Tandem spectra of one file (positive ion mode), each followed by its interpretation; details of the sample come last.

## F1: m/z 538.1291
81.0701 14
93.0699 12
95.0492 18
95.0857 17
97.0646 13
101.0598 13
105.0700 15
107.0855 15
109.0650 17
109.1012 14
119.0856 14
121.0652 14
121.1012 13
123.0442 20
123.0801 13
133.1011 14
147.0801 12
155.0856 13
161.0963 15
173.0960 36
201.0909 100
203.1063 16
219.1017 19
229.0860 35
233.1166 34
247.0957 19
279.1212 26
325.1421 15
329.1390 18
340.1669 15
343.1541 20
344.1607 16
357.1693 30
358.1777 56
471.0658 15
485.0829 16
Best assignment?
Low-mass fragments fit 155.0856 C12H11+, 133.1011 C10H13+, 123.0801 C8H11O+, 123.0442 C7H7O2+, 121.1012 C9H13+, 121.0652 C8H9O+, 119.0856 C9H11+, 109.1012 C8H13+, 109.0650 C7H9O+, 107.0855 C8H11+, 105.0700 C8H9+, 101.0598 C5H9O2+, 97.0646 C6H9O+, 95.0857 C7H11+, 95.0492 C6H7O+, 93.0699 C7H9+, 81.0701 C6H9+. Candidate ion formulas, none certain: C18H30NNaO14P+ 0.19. Elutes at 9.7 min.

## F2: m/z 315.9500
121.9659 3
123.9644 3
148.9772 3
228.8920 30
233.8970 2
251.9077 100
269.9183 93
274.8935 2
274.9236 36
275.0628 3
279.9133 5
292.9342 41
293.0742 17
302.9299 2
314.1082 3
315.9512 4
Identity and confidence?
Reads as inorganic or metal-containing ion. Elutes at 12.5 min.

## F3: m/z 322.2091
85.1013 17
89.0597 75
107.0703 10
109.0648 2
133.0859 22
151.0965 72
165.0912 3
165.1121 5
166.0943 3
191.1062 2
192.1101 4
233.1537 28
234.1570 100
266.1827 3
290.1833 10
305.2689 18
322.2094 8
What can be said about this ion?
Neutral losses: CH4O to 290.1833. Low-mass fragments fit 133.0859 C6H13O3+, 107.0703 C4H11O3+, 89.0597 C4H9O2+, 85.1013 C6H13+. Possible markers: 133.0859 (polyethylene glycol unit), 89.0597 (polyethylene glycol unit). Elutes at 10.6 min.

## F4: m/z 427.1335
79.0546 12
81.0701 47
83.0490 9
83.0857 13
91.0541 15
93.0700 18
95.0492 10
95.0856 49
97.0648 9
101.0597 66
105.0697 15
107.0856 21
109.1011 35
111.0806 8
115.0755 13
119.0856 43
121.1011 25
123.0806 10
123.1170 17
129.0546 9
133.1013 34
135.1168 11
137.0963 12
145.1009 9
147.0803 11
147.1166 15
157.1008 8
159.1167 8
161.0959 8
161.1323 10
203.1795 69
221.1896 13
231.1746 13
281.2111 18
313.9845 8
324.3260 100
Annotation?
Low-mass fragments fit 161.1323 C12H17+, 159.1167 C12H15+, 157.1008 C12H13+, 147.1166 C11H15+, 145.1009 C11H13+, 137.0963 C9H13O+, 135.1168 C10H15+, 133.1013 C10H13+, 129.0546 C6H9O3+, 123.1170 C9H15+, 123.0806 C8H11O+, 121.1011 C9H13+, 119.0856 C9H11+, 115.0755 C6H11O2+, 111.0806 C7H11O+, 109.1011 C8H13+, 107.0856 C8H11+, 105.0697 C8H9+, 101.0597 C5H9O2+, 97.0648 C6H9O+, 95.0856 C7H11+, 95.0492 C6H7O+, 93.0700 C7H9+, 91.0541 C7H7+, 83.0857 C6H11+, 83.0490 C5H7O+, 81.0701 C6H9+, 79.0546 C6H7+. Elutes at 10.5 min.

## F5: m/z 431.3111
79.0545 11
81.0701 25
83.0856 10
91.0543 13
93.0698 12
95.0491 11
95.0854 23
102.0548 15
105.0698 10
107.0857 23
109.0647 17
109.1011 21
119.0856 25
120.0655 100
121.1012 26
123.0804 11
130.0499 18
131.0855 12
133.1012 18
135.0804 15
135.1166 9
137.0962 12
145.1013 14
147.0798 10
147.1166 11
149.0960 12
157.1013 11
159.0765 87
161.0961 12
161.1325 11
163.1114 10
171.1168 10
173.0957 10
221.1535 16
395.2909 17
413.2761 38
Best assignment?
Ion formula probably C22H43N2O6+. Elutes at 10.3 min.
Peaks:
  79.0545: C6H7+
  81.0701: C6H9+
  83.0856: C6H11+
  91.0543: C7H7+
  93.0698: C7H9+
  95.0491: C6H7O+
  95.0854: C7H11+
  102.0548: C4H8NO2+
  105.0698: C8H9+
  107.0857: C8H11+
  109.0647: C7H9O+
  109.1011: C8H13+
  119.0856: C9H11+
  120.0655: C4H10NO3+
  121.1012: C9H13+
  123.0804: C8H11O+
  130.0499: C5H8NO3+
  131.0855: C10H11+
  133.1012: C10H13+
  135.0804: C9H11O+
  135.1166: C10H15+
  137.0962: C9H13O+
  145.1013: C11H13+
  147.0798: C10H11O+
  147.1166: C11H15+
  149.0960: C10H13O+
  157.1013: C12H13+
  159.0765: C6H11N2O3+
  161.0961: C11H13O+
  161.1325: C12H17+
  163.1114: C11H15O+
  171.1168: C13H15+
  173.0957: C12H13O+
  221.1535: C14H21O2+
  395.2909: C22H39N2O4+
  413.2761: C22H39NO6+•

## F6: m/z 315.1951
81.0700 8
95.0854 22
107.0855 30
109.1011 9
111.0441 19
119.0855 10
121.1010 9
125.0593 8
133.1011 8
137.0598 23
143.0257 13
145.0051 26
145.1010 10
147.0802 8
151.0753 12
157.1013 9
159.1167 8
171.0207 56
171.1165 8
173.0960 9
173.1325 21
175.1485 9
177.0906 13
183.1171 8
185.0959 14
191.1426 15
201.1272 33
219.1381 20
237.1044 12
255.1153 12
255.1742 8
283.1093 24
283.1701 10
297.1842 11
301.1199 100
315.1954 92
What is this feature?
The ion is C20H27O3+. Elutes at 10.5 min.
Peaks:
  81.0700: C6H9+
  95.0854: C7H11+
  107.0855: C8H11+
  109.1011: C8H13+
  111.0441: C6H7O2+
  119.0855: C9H11+
  121.1010: C9H13+
  125.0593: C7H9O2+
  133.1011: C10H13+
  137.0598: C8H9O2+
  145.1010: C11H13+
  147.0802: C10H11O+
  151.0753: C9H11O2+
  157.1013: C12H13+
  159.1167: C12H15+
  171.1165: C13H15+
  173.0960: C12H13O+
  173.1325: C13H17+
  175.1485: C13H19+
  177.0906: C11H13O2+
  183.1171: C14H15+
  185.0959: C13H13O+
  191.1426: C13H19O+
  201.1272: C14H17O+
  219.1381: C14H19O2+
  255.1742: C18H23O+
  283.1701: C19H23O2+
  297.1842: C20H25O2+
  315.1954: precursor

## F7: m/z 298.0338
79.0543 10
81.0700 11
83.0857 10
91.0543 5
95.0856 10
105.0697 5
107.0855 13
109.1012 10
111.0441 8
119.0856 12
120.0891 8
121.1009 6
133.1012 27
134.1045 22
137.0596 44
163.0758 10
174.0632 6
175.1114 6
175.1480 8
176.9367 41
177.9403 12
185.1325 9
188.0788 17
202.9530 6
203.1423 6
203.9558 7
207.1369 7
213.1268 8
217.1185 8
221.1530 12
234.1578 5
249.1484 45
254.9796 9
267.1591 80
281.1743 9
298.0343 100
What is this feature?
Low-mass fragments fit 111.0441 C6H7O2+, 95.0856 C7H11+, 91.0543 C7H7+, 83.0857 C6H11+, 81.0700 C6H9+, 79.0543 C6H7+. Elutes at 10.2 min.

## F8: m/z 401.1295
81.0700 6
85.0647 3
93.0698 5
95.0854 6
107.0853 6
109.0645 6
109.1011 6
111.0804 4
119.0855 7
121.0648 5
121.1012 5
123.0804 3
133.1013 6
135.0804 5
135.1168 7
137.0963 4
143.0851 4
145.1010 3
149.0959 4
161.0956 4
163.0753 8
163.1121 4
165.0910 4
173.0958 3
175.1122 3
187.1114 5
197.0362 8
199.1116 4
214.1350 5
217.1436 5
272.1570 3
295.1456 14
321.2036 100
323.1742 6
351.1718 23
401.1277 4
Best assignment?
Low-mass fragments fit 135.1168 C10H15+, 133.1013 C10H13+, 121.1012 C9H13+, 119.0855 C9H11+, 109.1011 C8H13+, 109.0645 C7H9O+, 107.0853 C8H11+, 95.0854 C7H11+, 93.0698 C7H9+, 81.0700 C6H9+. Elutes at 10.4 min.

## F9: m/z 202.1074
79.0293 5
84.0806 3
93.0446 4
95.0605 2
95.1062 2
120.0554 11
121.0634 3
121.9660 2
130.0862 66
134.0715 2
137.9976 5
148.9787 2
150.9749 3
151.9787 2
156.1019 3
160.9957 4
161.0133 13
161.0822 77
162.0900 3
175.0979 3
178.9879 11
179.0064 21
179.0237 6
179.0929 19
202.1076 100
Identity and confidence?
Ion formula probably C9H16NO4+. The call may need more than this one scan. Elutes at 12.7 min.

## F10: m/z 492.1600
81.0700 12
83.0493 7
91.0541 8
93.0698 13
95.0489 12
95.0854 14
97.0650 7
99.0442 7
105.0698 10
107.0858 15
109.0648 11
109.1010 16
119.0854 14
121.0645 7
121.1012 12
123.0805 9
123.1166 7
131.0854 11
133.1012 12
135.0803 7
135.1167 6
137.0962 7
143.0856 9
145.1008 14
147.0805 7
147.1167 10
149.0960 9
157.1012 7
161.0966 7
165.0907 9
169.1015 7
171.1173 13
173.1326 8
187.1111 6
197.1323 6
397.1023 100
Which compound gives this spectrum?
Low-mass fragments fit 173.1326 C13H17+, 171.1173 C13H15+, 169.1015 C13H13+, 157.1012 C12H13+, 149.0960 C10H13O+, 147.1167 C11H15+, 145.1008 C11H13+, 143.0856 C11H11+, 137.0962 C9H13O+, 135.1167 C10H15+, 135.0803 C9H11O+, 133.1012 C10H13+, 131.0854 C10H11+, 123.1166 C9H15+, 123.0805 C8H11O+, 121.1012 C9H13+, 121.0645 C8H9O+, 119.0854 C9H11+, 109.1010 C8H13+, 109.0648 C7H9O+, 107.0858 C8H11+, 105.0698 C8H9+, 99.0442 C5H7O2+, 97.0650 C6H9O+, 95.0854 C7H11+, 95.0489 C6H7O+, 93.0698 C7H9+, 91.0541 C7H7+, 83.0493 C5H7O+, 81.0700 C6H9+. Elutes at 10.3 min.

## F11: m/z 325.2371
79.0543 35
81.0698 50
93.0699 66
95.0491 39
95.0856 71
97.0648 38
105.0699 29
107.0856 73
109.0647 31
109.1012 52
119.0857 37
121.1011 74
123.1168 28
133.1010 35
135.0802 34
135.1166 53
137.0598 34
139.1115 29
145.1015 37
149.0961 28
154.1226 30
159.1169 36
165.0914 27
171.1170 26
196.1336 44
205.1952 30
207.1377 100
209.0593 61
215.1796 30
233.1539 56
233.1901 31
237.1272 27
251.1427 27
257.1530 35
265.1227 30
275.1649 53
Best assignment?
Ion C19H33O4+, likely [M+H]+ of C19H32O4; structure open. Elutes at 9.8 min.
Peaks:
  79.0543: C6H7+
  81.0698: C6H9+
  93.0699: C7H9+
  95.0491: C6H7O+
  95.0856: C7H11+
  97.0648: C6H9O+
  105.0699: C8H9+
  107.0856: C8H11+
  109.0647: C7H9O+
  109.1012: C8H13+
  119.0857: C9H11+
  121.1011: C9H13+
  123.1168: C9H15+
  133.1010: C10H13+
  135.0802: C9H11O+
  135.1166: C10H15+
  137.0598: C8H9O2+
  139.1115: C9H15O+
  145.1015: C11H13+
  149.0961: C10H13O+
  159.1169: C12H15+
  165.0914: C10H13O2+
  171.1170: C13H15+
  205.1952: C15H25+
  207.1377: C13H19O2+
  215.1796: C16H23+
  233.1901: C16H25O+

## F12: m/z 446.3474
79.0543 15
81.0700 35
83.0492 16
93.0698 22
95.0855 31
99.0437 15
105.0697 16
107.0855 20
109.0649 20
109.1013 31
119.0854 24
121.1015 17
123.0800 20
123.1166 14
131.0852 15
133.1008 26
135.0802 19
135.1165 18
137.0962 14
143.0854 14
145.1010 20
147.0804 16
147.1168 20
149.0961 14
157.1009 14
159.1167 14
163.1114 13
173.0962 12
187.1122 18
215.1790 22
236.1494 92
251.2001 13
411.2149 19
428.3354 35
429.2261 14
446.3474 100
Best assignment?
Ion formula probably C24H48NO6+. Elutes at 9.8 min.
Peaks:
  79.0543: C6H7+
  81.0700: C6H9+
  83.0492: C5H7O+
  93.0698: C7H9+
  95.0855: C7H11+
  99.0437: C5H7O2+
  105.0697: C8H9+
  107.0855: C8H11+
  109.0649: C7H9O+
  109.1013: C8H13+
  119.0854: C9H11+
  121.1015: C9H13+
  123.0800: C8H11O+
  123.1166: C9H15+
  131.0852: C10H11+
  133.1008: C10H13+
  135.0802: C9H11O+
  135.1165: C10H15+
  137.0962: C9H13O+
  143.0854: C11H11+
  145.1010: C11H13+
  147.0804: C10H11O+
  147.1168: C11H15+
  149.0961: C10H13O+
  157.1009: C12H13+
  159.1167: C12H15+
  163.1114: C11H15O+
  173.0962: C12H13O+
  187.1122: C13H15O+
  215.1790: C16H23+
  236.1494: C10H22NO5+
  446.3474: precursor
Possible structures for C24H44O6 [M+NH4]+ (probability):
  Sorbitan monooleate, CCCCCCCCC=CCCCCCCCC(=O)OCC(O)C1OCC(O)C1O, p=23%
  something else, p=77%

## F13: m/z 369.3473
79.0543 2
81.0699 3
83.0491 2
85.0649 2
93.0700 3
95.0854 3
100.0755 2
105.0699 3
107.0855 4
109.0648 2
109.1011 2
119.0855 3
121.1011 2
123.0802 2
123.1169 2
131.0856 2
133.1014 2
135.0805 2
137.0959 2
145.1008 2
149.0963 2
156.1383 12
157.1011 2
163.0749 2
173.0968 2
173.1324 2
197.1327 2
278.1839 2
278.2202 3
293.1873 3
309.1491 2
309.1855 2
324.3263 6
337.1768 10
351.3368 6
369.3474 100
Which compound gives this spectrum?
Ion formula probably C22H45N2O2+. Elutes at 10.3 min.
Peaks:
  79.0543: C6H7+
  81.0699: C6H9+
  83.0491: C5H7O+
  85.0649: C5H9O+
  93.0700: C7H9+
  95.0854: C7H11+
  100.0755: C5H10NO+
  105.0699: C8H9+
  107.0855: C8H11+
  109.0648: C7H9O+
  109.1011: C8H13+
  119.0855: C9H11+
  121.1011: C9H13+
  123.0802: C8H11O+
  123.1169: C9H15+
  131.0856: C10H11+
  133.1014: C10H13+
  135.0805: C9H11O+
  137.0959: C9H13O+
  145.1008: C11H13+
  149.0963: C10H13O+
  156.1383: C9H18NO+
  157.1011: C12H13+
  173.1324: C13H17+
  324.3263: C21H42NO+
  351.3368: C22H43N2O+
  369.3474: precursor

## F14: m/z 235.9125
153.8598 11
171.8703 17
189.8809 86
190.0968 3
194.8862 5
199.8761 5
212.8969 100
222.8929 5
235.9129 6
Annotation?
Reads as inorganic or metal-containing ion. Elutes at 12.6 min.

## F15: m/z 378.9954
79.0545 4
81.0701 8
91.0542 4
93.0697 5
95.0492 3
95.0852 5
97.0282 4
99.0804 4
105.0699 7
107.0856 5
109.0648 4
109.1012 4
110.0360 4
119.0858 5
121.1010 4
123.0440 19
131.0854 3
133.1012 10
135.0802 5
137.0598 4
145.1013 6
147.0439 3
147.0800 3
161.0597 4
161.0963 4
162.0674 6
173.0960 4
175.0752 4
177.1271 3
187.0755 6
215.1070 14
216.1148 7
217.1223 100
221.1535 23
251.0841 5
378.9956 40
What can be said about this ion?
Low-mass fragments fit 145.1013 C11H13+, 135.0802 C9H11O+, 133.1012 C10H13+, 123.0440 C7H7O2+, 107.0856 C8H11+, 105.0699 C8H9+, 81.0701 C6H9+. Elutes at 9.9 min.

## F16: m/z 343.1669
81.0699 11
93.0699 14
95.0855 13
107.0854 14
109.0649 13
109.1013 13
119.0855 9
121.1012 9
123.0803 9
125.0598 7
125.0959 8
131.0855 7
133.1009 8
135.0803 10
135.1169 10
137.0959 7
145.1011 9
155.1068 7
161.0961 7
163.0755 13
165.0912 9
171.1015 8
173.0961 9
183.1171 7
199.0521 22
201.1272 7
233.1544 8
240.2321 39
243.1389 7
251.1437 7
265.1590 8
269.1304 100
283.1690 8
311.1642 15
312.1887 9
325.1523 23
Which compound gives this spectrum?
Low-mass fragments fit 171.1015 C9H15O3+, 165.0912 C10H13O2+, 155.1068 C9H15O2+, 145.1011 C11H13+, 137.0959 C9H13O+, 135.1169 C10H15+, 135.0803 C9H11O+, 133.1009 C10H13+, 131.0855 C10H11+, 125.0959 C8H13O+, 125.0598 C7H9O2+, 123.0803 C8H11O+, 121.1012 C9H13+, 119.0855 C9H11+, 109.1013 C8H13+, 109.0649 C7H9O+, 107.0854 C8H11+, 95.0855 C7H11+, 93.0699 C7H9+, 81.0699 C6H9+. Elutes at 10.1 min.

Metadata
Source given for the study: Ocean Environmental Samples
Mass spectrometer: Q Exactive
Study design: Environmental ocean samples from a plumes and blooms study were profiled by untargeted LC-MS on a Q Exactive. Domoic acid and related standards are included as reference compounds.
Method: Q Exactive LC-MS
Title: 220420 PlumesBlooms EnvMetabOrbi
MassIVE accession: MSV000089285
